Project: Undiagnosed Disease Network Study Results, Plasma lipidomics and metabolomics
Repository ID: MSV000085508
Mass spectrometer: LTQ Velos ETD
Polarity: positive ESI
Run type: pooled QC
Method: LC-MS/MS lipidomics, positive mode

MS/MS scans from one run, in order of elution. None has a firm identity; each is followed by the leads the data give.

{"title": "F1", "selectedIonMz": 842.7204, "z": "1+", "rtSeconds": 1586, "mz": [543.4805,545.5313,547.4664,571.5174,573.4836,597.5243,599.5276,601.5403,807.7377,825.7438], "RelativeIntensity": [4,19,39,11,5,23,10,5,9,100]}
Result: The ion is C53H96NO6+. Some main peaks are unassigned, so the spectrum may be mixed.

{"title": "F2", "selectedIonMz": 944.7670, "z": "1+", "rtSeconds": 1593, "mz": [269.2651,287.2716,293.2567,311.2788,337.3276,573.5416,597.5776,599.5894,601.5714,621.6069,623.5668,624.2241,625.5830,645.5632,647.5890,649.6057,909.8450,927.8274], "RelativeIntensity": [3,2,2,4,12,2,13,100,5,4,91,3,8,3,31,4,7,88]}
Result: Best ion formula, uncertain: C61H102NO6+. A better scan would help confirm this.

{"title": "F3", "selectedIonMz": 816.7055, "z": "1+", "rtSeconds": 1594, "mz": [259.2072,269.2671,285.2827,287.2402,313.2661,495.4545,517.4493,519.5067,521.4818,523.5028,543.4933,545.4830,547.5179,549.5110,571.4897,573.5953,575.5383,577.5524,599.5185,601.5342,603.5677,781.7695,799.7176], "RelativeIntensity": [3,3,2,6,3,84,7,7,11,27,25,7,6,52,18,6,22,9,9,5,9,10,100], "ann": ["","","","","","C35H59O+","","","","","","","","","C34H67O6+","C40H77O+","C38H71O3+","C38H73O3+","","","C40H75O3+","",""]}
Result: Best ion formula, uncertain: C51H94NO6+. (p = 0.77)

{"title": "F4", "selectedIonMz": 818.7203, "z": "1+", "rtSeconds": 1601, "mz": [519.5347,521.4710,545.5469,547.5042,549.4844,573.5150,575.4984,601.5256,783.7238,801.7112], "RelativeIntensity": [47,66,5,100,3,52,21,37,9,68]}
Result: The ion is C51H96NO6+.

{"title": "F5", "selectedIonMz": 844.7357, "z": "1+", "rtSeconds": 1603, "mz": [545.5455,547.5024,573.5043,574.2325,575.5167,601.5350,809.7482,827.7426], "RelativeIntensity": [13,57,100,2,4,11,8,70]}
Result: The ion is C53H98NO6+. A better scan would help confirm this.

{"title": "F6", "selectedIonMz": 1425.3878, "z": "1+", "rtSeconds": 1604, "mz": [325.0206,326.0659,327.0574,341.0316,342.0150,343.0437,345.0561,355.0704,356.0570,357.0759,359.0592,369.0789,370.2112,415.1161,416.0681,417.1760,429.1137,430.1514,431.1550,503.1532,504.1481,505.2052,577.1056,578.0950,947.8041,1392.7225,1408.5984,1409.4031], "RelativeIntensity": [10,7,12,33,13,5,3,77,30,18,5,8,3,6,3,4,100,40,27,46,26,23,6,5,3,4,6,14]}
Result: Reads as siloxane background ion. A better scan would help confirm this. (p = 0.93)

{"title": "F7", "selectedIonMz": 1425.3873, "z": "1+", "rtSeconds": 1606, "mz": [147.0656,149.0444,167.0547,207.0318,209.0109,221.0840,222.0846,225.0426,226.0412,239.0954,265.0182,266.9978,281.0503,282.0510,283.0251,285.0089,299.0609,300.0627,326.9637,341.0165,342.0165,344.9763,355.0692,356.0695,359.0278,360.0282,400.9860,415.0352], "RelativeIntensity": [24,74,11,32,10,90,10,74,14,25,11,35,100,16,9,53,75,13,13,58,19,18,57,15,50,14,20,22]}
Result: Small ions: 149.0444 C5H9O5+. No confident formula. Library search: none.

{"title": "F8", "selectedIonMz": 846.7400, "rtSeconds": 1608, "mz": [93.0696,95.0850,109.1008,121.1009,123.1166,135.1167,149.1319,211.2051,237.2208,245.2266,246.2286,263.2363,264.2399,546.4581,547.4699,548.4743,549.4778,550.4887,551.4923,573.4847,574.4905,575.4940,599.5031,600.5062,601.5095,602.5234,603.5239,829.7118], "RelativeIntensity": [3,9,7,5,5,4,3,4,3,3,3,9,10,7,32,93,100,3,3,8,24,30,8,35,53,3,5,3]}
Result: Best ion formula, uncertain: C53H98NO6+. The selected precursor is its M+2 isotope peak.

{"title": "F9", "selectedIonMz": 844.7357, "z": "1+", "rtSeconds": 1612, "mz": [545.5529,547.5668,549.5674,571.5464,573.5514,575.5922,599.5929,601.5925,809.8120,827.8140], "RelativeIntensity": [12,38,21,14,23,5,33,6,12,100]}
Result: Best ion formula, uncertain: C53H98NO6+.

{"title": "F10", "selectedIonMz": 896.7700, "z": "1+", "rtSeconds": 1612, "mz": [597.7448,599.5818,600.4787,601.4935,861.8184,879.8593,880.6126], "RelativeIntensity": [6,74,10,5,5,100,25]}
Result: Best ion formula, uncertain: C57H102NO6+. Some main peaks are unassigned, so the spectrum may be mixed.

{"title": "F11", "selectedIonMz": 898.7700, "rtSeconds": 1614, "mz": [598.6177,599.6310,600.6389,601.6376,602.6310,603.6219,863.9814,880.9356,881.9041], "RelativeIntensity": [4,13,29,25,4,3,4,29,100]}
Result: Best ion formula, uncertain: C57H102NO6+. The selected precursor is its M+2 isotope peak.

{"title": "F12", "selectedIonMz": 901.7214, "z": "1+", "rtSeconds": 1614, "mz": [95.0852,109.1009,121.1012,123.1167,135.1167,263.2366,303.2292,597.4876,599.5034,600.5068,601.5165,619.4701,620.4672,621.4848,622.4884,623.4993,901.7247], "RelativeIntensity": [2,2,1,1,1,3,2,2,26,9,2,3,1,37,12,3,100], "ann": ["C7H11+","C8H13+","","","","C18H31O+","C18H32NaO2+","C39H65O4+","C39H67O4+","","","","","","","","precursor"]}
Result: Best ion formula, uncertain: C57H98NaO6+.

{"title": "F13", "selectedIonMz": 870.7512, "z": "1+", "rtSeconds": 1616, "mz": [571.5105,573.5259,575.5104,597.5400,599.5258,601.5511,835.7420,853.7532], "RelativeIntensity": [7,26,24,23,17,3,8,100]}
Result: Best ion formula, uncertain: C55H100NO6+.

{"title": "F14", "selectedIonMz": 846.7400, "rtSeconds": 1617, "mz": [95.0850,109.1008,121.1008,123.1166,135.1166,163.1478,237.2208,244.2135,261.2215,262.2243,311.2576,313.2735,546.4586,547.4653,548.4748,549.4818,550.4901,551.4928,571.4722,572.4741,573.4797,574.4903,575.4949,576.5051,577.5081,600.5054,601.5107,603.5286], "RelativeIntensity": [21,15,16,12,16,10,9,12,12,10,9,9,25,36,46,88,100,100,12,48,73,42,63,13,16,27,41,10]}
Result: The ion is C53H98NO6+. The selected precursor is its M+2 isotope peak.

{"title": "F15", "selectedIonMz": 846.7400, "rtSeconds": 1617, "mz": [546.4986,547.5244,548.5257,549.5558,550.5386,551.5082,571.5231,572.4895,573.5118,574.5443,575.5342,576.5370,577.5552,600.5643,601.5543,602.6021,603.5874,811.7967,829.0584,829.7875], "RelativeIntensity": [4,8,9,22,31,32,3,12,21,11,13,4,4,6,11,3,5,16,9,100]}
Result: Best ion formula, uncertain: C53H98NO6+. The selected precursor is its M+2 isotope peak.

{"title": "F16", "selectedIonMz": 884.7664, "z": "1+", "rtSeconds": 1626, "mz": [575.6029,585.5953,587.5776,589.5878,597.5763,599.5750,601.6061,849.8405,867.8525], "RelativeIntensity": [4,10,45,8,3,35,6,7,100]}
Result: Best ion formula, uncertain: C56H102NO6+. Some main peaks are unassigned, so the spectrum may be mixed.

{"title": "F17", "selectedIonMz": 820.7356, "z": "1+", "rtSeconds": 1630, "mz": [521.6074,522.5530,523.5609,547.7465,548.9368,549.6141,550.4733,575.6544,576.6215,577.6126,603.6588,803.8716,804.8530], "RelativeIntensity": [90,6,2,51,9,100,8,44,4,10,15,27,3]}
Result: Best ion formula, uncertain: C51H98NO6+.

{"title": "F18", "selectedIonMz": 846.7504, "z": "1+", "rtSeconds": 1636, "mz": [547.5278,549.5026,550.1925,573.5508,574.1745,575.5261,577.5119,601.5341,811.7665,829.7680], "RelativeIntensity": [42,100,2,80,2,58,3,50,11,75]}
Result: The ion is C53H100NO6+. A better scan would help confirm this. Some main peaks are unassigned, so the spectrum may be mixed.

{"title": "F19", "selectedIonMz": 601.5164, "z": "1+", "rtSeconds": 1638, "mz": [91.0538,93.0695,95.0851,97.1008,105.0695,107.0852,109.1009,111.1166,119.0853,121.1010,123.1166,133.1010,135.1167,137.1323,147.1167,149.1323,151.1479,153.1272,161.1323,163.1480,165.1637,175.1478,245.2261,247.2417,263.2366,265.2522,545.4918,601.5174], "RelativeIntensity": [5,15,56,16,4,14,38,8,5,28,22,9,28,11,8,17,7,4,8,10,4,7,7,9,22,17,5,100], "ann": ["C7H7+","C7H9+","C7H11+","C7H13+","C8H9+","C8H11+","C8H13+","C8H15+","C9H11+","C9H13+","C9H15+","C10H13+","C10H15+","C10H17+","C11H15+","C11H17+","C11H19+","C10H17O+","C12H17+","C12H19+","C12H21+","C13H19+","C18H29+","C18H31+","C18H31O+","C18H33O+","C36H65O3+ loss of C3H4O","precursor"]}
Result: Best ion formula, uncertain: C39H69O4+. (p = 0.85)
